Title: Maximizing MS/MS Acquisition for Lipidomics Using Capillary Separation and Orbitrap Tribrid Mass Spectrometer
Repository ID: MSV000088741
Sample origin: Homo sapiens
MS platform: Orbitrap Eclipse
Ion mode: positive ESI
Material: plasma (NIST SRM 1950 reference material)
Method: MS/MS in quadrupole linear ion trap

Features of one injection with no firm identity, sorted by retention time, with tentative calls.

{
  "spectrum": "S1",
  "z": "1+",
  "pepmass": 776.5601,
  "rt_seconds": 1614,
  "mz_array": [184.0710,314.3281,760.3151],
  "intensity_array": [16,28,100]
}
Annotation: Composition C45H79NO7P+; not identified further. This scan alone may not settle the call. Some main peaks are unassigned, so the spectrum may be mixed.

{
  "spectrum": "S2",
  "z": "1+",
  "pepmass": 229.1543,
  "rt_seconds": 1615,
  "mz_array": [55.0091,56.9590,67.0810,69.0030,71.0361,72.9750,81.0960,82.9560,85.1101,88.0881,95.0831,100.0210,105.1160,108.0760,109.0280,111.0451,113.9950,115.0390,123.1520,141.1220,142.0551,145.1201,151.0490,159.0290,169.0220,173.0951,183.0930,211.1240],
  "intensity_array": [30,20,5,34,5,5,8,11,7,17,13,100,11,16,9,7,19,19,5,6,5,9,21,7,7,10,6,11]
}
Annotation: Ion formula probably C11H21N2O3+. This scan alone may not settle the call.

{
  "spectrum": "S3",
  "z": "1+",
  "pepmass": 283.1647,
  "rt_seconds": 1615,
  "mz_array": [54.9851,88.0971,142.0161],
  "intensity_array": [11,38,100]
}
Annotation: Ion formula probably C14H23N2O4+. This scan alone may not settle the call.

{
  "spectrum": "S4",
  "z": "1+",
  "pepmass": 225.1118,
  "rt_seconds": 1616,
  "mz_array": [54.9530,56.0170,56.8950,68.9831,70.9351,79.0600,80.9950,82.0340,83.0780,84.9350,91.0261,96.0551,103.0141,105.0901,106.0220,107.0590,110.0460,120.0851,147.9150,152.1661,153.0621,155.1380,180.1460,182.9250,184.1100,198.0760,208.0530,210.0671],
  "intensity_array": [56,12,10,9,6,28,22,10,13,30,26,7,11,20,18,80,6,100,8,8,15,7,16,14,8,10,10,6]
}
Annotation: Composition C12H17O4+; not identified further. This scan alone may not settle the call. Some main peaks are unassigned, so the spectrum may be mixed.

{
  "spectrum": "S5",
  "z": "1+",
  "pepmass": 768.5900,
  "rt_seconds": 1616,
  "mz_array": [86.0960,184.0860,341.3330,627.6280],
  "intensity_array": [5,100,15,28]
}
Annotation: A weak lead: PC 36:2, C44H84NO8P, [M+H-H2O]+.
Assigned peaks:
86.0960 C5H12N+

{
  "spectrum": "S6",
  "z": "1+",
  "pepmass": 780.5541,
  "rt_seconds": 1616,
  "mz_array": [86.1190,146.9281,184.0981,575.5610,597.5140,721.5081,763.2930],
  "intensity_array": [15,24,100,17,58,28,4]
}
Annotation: Ion formula probably C44H79NO8P+. This scan alone may not settle the call.

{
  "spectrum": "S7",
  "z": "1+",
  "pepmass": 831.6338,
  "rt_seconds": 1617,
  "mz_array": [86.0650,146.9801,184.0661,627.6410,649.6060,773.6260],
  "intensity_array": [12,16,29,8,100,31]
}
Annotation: Composition C47H89N2NaO6P+; not identified further. This scan alone may not settle the call.

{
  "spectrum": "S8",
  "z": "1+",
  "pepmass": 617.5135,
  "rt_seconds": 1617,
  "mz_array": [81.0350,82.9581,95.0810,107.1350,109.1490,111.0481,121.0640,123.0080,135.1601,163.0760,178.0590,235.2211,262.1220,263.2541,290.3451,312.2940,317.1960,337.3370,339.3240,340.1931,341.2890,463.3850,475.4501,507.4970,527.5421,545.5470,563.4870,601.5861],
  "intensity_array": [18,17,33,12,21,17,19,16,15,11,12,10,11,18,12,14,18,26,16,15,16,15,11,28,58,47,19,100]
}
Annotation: Ion formula probably C39H69O5+. Some main peaks are unassigned, so the spectrum may be mixed.

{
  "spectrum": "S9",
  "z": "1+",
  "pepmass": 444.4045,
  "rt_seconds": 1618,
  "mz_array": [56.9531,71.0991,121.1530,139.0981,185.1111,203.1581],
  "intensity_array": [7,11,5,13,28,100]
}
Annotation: Ion formula probably C26H54NO4+. Some main peaks are unassigned, so the spectrum may be mixed.

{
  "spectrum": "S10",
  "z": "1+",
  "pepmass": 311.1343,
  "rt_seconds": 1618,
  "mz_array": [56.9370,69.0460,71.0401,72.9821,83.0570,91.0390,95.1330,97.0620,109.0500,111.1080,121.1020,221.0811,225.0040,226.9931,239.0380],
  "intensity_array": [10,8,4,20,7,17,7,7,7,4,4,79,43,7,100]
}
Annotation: Likely siloxane background ion. This scan alone may not settle the call.

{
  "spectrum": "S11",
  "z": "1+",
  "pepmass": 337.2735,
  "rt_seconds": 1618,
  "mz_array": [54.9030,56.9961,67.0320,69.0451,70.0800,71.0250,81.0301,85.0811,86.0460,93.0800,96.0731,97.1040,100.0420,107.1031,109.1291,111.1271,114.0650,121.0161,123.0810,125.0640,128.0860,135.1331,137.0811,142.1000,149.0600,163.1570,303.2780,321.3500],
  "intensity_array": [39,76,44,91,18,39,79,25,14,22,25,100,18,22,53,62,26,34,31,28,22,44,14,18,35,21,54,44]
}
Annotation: Composition C21H37O3+; not identified further. This scan alone may not settle the call. Some main peaks are unassigned, so the spectrum may be mixed.

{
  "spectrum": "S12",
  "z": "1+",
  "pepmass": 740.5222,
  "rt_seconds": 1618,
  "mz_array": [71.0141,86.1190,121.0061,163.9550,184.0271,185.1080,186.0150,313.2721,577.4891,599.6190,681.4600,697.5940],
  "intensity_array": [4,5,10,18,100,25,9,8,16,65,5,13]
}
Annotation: Ion formula probably C41H75NO8P+.
Assigned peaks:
184.0271 C8H9O3P+•
186.0150 C3H9NO6P+
313.2721 C19H37O3+

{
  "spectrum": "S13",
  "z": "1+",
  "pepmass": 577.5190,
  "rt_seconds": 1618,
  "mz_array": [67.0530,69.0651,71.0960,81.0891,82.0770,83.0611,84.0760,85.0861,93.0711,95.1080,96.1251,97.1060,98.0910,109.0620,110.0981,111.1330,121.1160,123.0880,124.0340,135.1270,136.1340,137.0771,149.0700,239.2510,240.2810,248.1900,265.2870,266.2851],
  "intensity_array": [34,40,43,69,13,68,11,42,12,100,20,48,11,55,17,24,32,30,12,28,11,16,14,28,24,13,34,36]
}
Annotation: Ion formula probably C37H69O4+. Some main peaks are unassigned, so the spectrum may be mixed.

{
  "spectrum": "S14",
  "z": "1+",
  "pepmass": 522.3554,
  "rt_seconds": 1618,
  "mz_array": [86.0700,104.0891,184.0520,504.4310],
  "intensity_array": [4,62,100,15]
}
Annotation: Ion formula probably C26H53NO7P+.

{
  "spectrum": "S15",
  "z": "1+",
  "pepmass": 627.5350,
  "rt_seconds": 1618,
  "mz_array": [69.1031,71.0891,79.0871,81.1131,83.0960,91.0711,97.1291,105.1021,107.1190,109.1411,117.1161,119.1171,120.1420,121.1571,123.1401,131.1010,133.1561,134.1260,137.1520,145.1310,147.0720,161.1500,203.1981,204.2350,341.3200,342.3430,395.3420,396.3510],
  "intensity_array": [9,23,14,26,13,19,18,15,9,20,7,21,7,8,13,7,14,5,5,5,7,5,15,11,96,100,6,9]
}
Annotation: Composition C41H71O4+; not identified further. This scan alone may not settle the call. Some main peaks are unassigned, so the spectrum may be mixed.

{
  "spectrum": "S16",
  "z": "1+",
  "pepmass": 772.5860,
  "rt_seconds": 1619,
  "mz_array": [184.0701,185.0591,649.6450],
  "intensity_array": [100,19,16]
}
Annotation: Ion formula probably C43H83NO8P+.

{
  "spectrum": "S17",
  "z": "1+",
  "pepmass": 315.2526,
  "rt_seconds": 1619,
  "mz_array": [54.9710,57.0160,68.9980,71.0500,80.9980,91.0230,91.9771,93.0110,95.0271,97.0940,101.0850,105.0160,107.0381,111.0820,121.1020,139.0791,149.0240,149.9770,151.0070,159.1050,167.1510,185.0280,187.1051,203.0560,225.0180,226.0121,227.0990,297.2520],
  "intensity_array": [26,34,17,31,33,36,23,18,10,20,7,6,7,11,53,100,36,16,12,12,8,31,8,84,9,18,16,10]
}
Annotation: Ion formula probably C18H35O4+. This spectrum alone may not be enough to confirm it. Some main peaks are unassigned, so the spectrum may be mixed.

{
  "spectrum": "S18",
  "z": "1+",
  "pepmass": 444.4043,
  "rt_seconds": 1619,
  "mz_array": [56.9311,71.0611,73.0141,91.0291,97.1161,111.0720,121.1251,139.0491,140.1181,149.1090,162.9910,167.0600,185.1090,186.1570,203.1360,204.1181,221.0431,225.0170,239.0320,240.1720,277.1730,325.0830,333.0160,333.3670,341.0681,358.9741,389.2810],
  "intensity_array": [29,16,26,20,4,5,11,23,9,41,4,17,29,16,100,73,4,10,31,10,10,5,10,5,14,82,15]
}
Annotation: Ion formula probably C26H54NO4+. Some main peaks are unassigned, so the spectrum may be mixed.

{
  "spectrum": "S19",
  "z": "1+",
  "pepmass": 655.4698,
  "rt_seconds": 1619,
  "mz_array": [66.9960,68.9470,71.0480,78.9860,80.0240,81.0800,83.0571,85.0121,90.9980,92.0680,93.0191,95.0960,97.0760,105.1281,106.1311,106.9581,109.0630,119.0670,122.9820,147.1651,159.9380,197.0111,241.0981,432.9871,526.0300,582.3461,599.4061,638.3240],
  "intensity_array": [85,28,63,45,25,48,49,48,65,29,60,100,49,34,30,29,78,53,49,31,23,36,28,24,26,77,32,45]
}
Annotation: Ion formula probably C39H68KO5+. This ion alone may not settle the call.
